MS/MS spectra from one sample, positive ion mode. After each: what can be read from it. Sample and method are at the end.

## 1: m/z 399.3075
311.292, 16 C20H39O2+;
312.294, 5;
399.307, 100 C21H44NaO5+ precursor
-> [M+Na]+ of C21H44O5; a weak lead is 2-[2-[2-(2-tridecan-7-yloxyethoxy)ethoxy]ethoxy]ethanol, CCCCCCC(CCCCCC)OCCOCCOCCOCCO or something close to it. Likely class: Organooxygen compounds. This ion alone may not settle the call. (p = 0.52). Retention time: 9.3 min.

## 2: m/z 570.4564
133.085, 100 C6H13O3+;
177.110, 76 C8H17O4+;
183.207, 21;
221.134, 22 C17H17+;
271.259, 25;
315.282, 22;
371.224, 31 C16H35O9+;
553.426, 35 C29H61O9+;
554.425, 14 C28H60NO9+;
570.455, 14 C29H64NO9+ precursor
-> C29H64NO9+; most likely C29H60O9 as [M+NH4]+. No structure assigned. Likely class: Organooxygen compounds. This scan alone may not settle the call. (p = 0.89). Retention time: 9.1 min.
Chance of each structure for C29H60O9 [M+NH4]+: CCCCCCCCCCCCCOCCOCCOCCOCCOCCOCCOCCOCCO 0.23; CC(C)CCCCCCCCCCOCCOCCOCCOCCOCCOCCOCCOCCO 0.08; none of these 0.69

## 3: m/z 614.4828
133.085, 100 C6H13O3+;
177.110, 83 C8H17O4+;
183.208, 18;
221.136, 18 C10H21O5+;
227.231, 12;
271.260, 22 C17H35O2+;
415.250, 21 C18H39O10+;
597.453, 27 C31H65O10+;
598.454, 15 C30H64NO10+;
614.481, 18 C31H68NO10+ precursor
-> [M+NH4]+ of C31H64O10; a weak lead is CCCCCCCCCCCCCOCCOCCOCCOCCOCCOCCOCCOCCOCCO or something close to it. Likely class: Organooxygen compounds. (p = 0.51). Retention time: 9.1 min.
Chance of each structure for C31H64O10 [M+NH4]+: CCCCCCCCCCCCCOCCOCCOCCOCCOCCOCCOCCOCCOCCO 0.37; CC(C)CCCCCCCCCCOCCOCCOCCOCCOCCOCCOCCOCCOCCO 0.06; CCCCCCCCCCC(C)COCCOCCOCCOCCOCCOCCOCCOCCOCCO 0.04; none of these 0.53

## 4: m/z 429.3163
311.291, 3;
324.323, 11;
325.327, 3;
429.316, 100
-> Ion formula C22H46NaO6+; adduct and structure open. This ion alone may not settle the call. Retention time: 8.8 min.

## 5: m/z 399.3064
311.292, 71 C20H39O2+;
312.295, 16;
399.307, 100 C21H44NaO5+ precursor
-> [M+Na]+ of C21H44O5; a weak lead is 2-[2-[2-(2-tridecan-7-yloxyethoxy)ethoxy]ethoxy]ethanol, CCCCCCC(CCCCCC)OCCOCCOCCOCCO or something close to it. Likely class: Organooxygen compounds. This ion alone may not settle the call. (p = 0.52). Retention time: 9.3 min.

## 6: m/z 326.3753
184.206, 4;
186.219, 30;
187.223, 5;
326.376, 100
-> Ion formula C22H48N+; adduct and structure open. This scan alone may not settle the call. Retention time: 8.8 min.

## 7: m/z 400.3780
311.294, 100 C20H39O2+;
312.297, 31;
313.299, 4;
400.377, 11 C24H50NO3+ precursor
-> [M]+ of C24H50NO3; a weak lead is 2-hydroxyethyl-dimethyl-(2-octadecanoyloxyethyl)azanium, CCCCCCCCCCCCCCCCCC(=O)OCC[N+](C)(C)CCO or something close to it. (p = 0.59). Retention time: 9.0 min.
Chance of each structure for C24H50NO3 [M]+: 2-hydroxyethyl-dimethyl-(2-octadecanoyloxyethyl)azanium, CCCCCCCCCCCCCCCCCC(=O)OCC[N+](C)(C)CCO 0.59; none of these 0.41

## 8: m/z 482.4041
133.085, 100;
134.090, 8;
151.096, 10 C6H15O4+;
177.111, 34;
183.211, 14 C13H27+;
195.120, 8;
239.144, 10;
283.173, 40 C12H27O7+;
284.176, 14;
465.379, 10 C25H53O7+
-> C25H56NO7+; most likely C25H52O7 as [M+NH4]+. No structure assigned. Likely class: Organooxygen compounds. (p = 0.88). Retention time: 9.2 min.
Chance of each structure for C25H52O7 [M+NH4]+: CCCCCCCCCCCCCOCCOCCOCCOCCOCCOCCO 0.24; CCCCCCCCCCCC(C)OCCOCCOCCOCCOCCOCCO (in silico) 0.08; none of these 0.68

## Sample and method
Study organism: Homo sapiens
Mass spectrometer: maXis
Health: no asthma
Material: child mattress dust
Data set: Mattress Dust
Accession: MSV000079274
